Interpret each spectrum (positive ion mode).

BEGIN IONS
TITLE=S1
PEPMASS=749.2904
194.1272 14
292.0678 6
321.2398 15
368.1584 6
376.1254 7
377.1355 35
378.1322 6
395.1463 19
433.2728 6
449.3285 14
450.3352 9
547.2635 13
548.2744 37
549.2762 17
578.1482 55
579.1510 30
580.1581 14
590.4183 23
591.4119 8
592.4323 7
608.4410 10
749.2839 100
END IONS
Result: Likely formula C42H46O11 ([M+Na]+, ion C42H46NaO11+). Class: Coumarins and derivatives. A better scan would help confirm this. (p = 0.74). Elutes at 7.8 min.
Possible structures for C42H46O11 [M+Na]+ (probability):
  CC(=CCOc1c2c(cc3occc13)OC1(C=C2)OC(CCC(C)=CCOc2c3ccoc3cc3oc(=O)ccc23)C(C)(C)O1)CCC(O)C(C)(C)O: 27%
  Paradisin A, CC(=CCOc1c2ccoc2cc2oc(=O)ccc12)CCC(OC(C)(C)C(O)CCC(C)=CCOc1c2ccoc2cc2oc(=O)ccc12)C(C)(C)O: 13%
  CC(=CCOc1c2c(cc3ccoc13)OC1(C=C2)OC(CCC(C)=CCOc2c3ccoc3cc3oc(=O)ccc23)C(C)(C)O1)CCC(O)C(C)(C)O: 3%
  none of these: 57%

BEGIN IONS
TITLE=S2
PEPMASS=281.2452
77.0403 13
79.0520 29
81.0695 22 C6H9+
82.0753 11
83.0863 16 C6H11+ loss of C12H22O2
91.0557 66
93.0698 29 C7H9+ loss of C11H24O2
95.0879 40
97.0992 19
105.0702 100 C8H9+ loss of C10H24O2
107.0860 31 C8H11+ loss of C10H22O2
109.1013 61 C8H13+ loss of C10H20O2
119.0863 46 C9H11+ loss of C9H22O2
120.0902 25
121.0990 24
123.1194 18
131.0864 16 C10H11+ loss of C8H22O2
133.0988 29
135.1174 36 C10H15+ loss of C8H18O2
147.1169 30 C11H15+ loss of C7H18O2
149.1354 11
161.1330 15
END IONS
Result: A weak lead: FA 18:2, C18H32O2, [M+H]+. A better scan would help confirm this. (p = 0.52). Elutes at 8.5 min.

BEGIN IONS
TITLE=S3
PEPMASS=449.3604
108.0865 6
123.0418 6
135.0795 7 C9H11O+
148.0850 8
149.0941 9
151.0737 100 C9H11O2+
152.0884 7
165.0865 8
177.0570 6
177.0930 15
190.1019 10
191.1065 33 C12H15O2+
197.0932 6
200.1219 5
203.1072 6 C13H15O2+
205.1198 20
218.0358 6
237.1457 8
362.2032 6
371.1727 6
389.2982 6
447.2438 6
END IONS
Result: Tentative composition C28H49O4+. (p = 0.75). Elutes at 8.0 min.

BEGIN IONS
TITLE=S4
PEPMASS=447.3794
93.0737 7
97.0653 6 C6H9O+
111.0789 6 C7H11O+
121.0673 6
122.0710 6
131.0833 6
133.1008 5 C10H13+
165.0919 100 C10H13O2+
166.0954 16
189.1229 6
199.1096 7 C14H15O+
230.1169 5
247.1049 7
271.1321 5
285.1364 6
331.1887 5
335.1307 5
371.2624 6
385.2933 5
389.1855 7
445.2787 6
445.3753 11
END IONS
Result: Tentative composition C29H51O3+. (p = 0.52). Elutes at 9.5 min.
Possible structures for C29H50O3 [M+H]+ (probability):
  13-hydroxy-alpha-tocopherol, Cc1c(C)c2c(c(C)c1O)CCC(C)(CCCC(C)CCCC(C)CCCC(C)CO)O2: 8%
  Cc1c(C)c2c(c(C)c1O)CCC(C)(CCCC(C)CC(O)CC(C)CCCC(C)C)O2: 3%
  none of these: 89%

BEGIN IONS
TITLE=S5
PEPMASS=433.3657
97.0672 5
109.0954 5
119.0130 5
123.0439 5 C7H7O2+
123.0828 13
133.0676 5
137.0564 5
139.0724 4
149.0905 7
151.0744 100 C9H11O2+
152.0842 14
173.0979 4
176.0841 5
177.0967 5
191.1016 7
205.1219 5 C13H17O2+
223.2046 5 C15H27O+
347.2018 5
375.2505 5
END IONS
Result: Tentative composition C28H49O3+. (p = 0.66). Elutes at 9.2 min.
Possible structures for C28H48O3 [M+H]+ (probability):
  13'-Hydroxy-gamma-tocopherol, Cc1c(O)cc2c(c1C)OC(C)(CCCC(C)CCCC(C)CCCC(C)CO)CC2: 28%
  none of these: 72%

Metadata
Organisms in the study include: Homo sapiens, Bacteria
Acquired on: Orbitrap Fusion
Preparation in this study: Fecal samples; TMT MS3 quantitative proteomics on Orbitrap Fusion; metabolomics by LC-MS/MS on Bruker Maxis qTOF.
Title: UC Severity Multiomics MSV000082094
